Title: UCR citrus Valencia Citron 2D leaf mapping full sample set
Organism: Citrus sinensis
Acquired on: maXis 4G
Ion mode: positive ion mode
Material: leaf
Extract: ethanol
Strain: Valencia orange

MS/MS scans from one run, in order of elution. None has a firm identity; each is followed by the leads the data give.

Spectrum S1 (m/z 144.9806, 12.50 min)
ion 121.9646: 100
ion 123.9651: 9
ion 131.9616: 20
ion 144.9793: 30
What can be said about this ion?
Reads as inorganic or metal-containing ion. Estimated probability 0.80.

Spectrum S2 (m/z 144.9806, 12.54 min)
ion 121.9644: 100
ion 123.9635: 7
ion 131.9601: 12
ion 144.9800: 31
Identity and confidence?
Reads as inorganic or metal-containing ion. A better scan would help confirm this. Estimated probability 0.76.

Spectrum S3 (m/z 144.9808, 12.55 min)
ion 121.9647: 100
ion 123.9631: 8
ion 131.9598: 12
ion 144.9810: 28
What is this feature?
Reads as inorganic or metal-containing ion. Estimated probability 0.80.

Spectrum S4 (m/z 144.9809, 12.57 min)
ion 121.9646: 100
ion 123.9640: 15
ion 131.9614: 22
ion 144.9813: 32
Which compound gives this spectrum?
Reads as inorganic or metal-containing ion. Estimated probability 0.80.

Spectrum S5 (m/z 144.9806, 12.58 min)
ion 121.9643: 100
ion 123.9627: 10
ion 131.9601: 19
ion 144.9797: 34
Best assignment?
Reads as inorganic or metal-containing ion. Estimated probability 0.80.

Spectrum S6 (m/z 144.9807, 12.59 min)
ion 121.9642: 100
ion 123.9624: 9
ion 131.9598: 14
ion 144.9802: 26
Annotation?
Reads as inorganic or metal-containing ion. A better scan would help confirm this. Estimated probability 0.75.

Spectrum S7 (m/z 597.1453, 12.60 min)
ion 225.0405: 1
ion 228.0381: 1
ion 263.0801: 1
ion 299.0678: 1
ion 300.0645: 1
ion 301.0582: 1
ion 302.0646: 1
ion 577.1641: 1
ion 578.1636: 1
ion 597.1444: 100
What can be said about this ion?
Ion formula probably C31H25N4O7S+. Estimated probability 0.51.
Possible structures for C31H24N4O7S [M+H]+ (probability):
  COc1ccc(NC(=O)c2cc3ccccc3c(N=Nc3cccc(C(=O)Nc4ccc(S(=O)(=O)O)cc4)c3)c2O)cc1 (44%)
  none of these (56%)
Fragment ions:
  597.1444 precursor
  228.0381 C11H6N3O3+

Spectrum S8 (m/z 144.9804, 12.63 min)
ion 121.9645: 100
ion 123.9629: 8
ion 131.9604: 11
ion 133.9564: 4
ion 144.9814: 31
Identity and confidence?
Reads as inorganic or metal-containing ion. Estimated probability 0.80.
